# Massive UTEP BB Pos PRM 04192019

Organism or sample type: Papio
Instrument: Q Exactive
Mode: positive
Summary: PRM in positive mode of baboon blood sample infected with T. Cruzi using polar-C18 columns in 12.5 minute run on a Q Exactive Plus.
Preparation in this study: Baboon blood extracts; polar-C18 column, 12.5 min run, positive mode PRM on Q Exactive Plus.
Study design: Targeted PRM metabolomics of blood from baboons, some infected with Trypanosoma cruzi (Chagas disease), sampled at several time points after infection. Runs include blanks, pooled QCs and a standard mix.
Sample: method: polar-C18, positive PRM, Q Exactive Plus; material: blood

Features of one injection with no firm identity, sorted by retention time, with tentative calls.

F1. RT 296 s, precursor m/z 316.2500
130.0499 999 C5H8NO3+
84.0447 454 C4H6NO+
56.0502 307 C3H6N+
288.1805 205
67.0549 196 C5H7+
228.1592 179 C12H22NO3+ (C5H12O lost)
70.0584 150
109.1013 128 C8H13+
210.1477 79
256.1540 73
95.0859 71 C7H11+
102.0551 67 C4H8NO2+
79.0547 64 C6H7+
112.0397 56 C5H6NO2+
74.0607 53 C3H8NO+
55.0549 52 C4H7+
137.0454 47
81.0703 46 C6H9+
93.0704 44 C7H9+
293.0856 42
85.0654 41 C5H9O+
70.0549 40
Interpretation: Best ion formula, uncertain: C17H34NO4+. This scan alone may not settle the call.

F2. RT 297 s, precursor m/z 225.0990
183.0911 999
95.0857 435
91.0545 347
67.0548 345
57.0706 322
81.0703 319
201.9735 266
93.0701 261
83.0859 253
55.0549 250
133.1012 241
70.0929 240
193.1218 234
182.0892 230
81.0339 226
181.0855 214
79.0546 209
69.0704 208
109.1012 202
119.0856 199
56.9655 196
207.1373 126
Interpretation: Small ions: 109.1012 C8H13+, 95.0857 C7H11+, 93.0701 C7H9+, 91.0545 C7H7+, 83.0859 C6H11+, 81.0703 C6H9+, 79.0546 C6H7+, 69.0704 C5H9+, 67.0548 C5H7+, 57.0706 C4H9+, 55.0549 C4H7+. Often a marker: 91.0545 (benzyl or tropylium); isomers are possible.

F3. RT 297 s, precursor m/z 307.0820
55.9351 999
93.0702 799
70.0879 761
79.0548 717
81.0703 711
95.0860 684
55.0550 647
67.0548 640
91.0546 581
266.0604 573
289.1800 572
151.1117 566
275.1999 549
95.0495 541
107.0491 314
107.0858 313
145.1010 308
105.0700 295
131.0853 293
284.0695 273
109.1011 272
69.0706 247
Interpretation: Best ion formula, uncertain: C16H11N4O3+. This spectrum alone may not be enough to confirm it.

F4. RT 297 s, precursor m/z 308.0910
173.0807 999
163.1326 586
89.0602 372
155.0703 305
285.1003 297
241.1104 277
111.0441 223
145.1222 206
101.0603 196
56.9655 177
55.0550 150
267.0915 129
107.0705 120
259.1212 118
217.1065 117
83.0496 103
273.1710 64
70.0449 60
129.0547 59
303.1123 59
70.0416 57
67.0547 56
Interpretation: Small ions: 107.0705 C4H11O3+, 89.0602 C4H9O2+, 67.0547 C5H7+, 55.0550 C4H7+. Often a marker: 89.0602 (polyethylene glycol unit); isomers are possible.

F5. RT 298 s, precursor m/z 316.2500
130.0497 999 C5H8NO3+
84.0449 363 C4H6NO+
56.0502 287 C3H6N+
288.1800 257
102.0554 120 C4H8NO2+
228.1601 120 C12H22NO3+ (C5H12O lost)
137.0459 118
81.0703 99 C6H9+
93.0704 93 C7H9+
67.0550 93 C5H7+
95.0858 88 C7H11+
86.0966 82 C5H12N+
117.0698 71 C9H9+
109.1013 65 C8H13+
126.9430 64
56.9656 62
58.0658 59 C3H8N+
74.0605 59 C3H8NO+
79.0546 58 C6H7+
121.1011 58 C9H13+
143.0853 57 C11H11+
85.0653 55 C5H9O+
Interpretation: Best ion formula, uncertain: C17H34NO4+. This scan alone may not settle the call.

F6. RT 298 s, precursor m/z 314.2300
172.1328 999 C9H18NO2+
154.1226 483 C9H16NO+
67.0548 438 C5H7+
95.0859 411 C7H11+
81.0703 367 C6H9+
109.1011 351 C8H13+
142.1588 344 C9H20N+
55.0549 217 C4H7+
93.0704 216 C7H9+
273.1069 187
91.0550 163 C7H7+
69.0705 152 C5H9+
56.0500 145 C3H6N+
57.0706 137 C4H9+
79.0547 131 C6H7+
278.2172 123
296.2291 110
131.0854 110 C10H11+
122.9102 97
55.0186 89 C3H3O+
105.0697 81 C8H9+
107.0844 77 C8H11+
Interpretation: Best ion formula, uncertain: C17H32NO4+. This scan alone may not settle the call.

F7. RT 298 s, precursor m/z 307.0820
67.0549 999 C5H7+
93.0702 896 C7H9+
55.0550 859 C4H7+
81.0703 855 C6H9+
91.0546 838 C7H7+
95.0857 690 C7H11+
151.1113 409
289.1782 383
105.0701 381 C8H9+
70.0864 356
95.0492 353 C6H7O+
121.1013 330
119.0856 290 C9H11+
109.1017 265
107.0851 261 C8H11+
121.0650 244 C8H9O+
275.1990 243
79.0547 241 C6H7+
56.9656 237
305.3333 219
83.0496 216 C5H7O+
266.0603 213
Interpretation: Best ion formula, uncertain: C15H15O7+. This spectrum alone may not be enough to confirm it.

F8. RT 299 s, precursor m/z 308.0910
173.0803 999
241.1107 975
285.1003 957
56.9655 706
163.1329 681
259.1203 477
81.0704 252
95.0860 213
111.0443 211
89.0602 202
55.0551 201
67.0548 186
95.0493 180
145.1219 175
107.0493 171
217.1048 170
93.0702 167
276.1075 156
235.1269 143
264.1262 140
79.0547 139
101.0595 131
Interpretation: Small ions: 95.0860 C7H11+, 93.0702 C7H9+, 89.0602 C4H9O2+, 81.0704 C6H9+, 79.0547 C6H7+, 67.0548 C5H7+, 55.0551 C4H7+. Often a marker: 89.0602 (polyethylene glycol unit); isomers are possible.
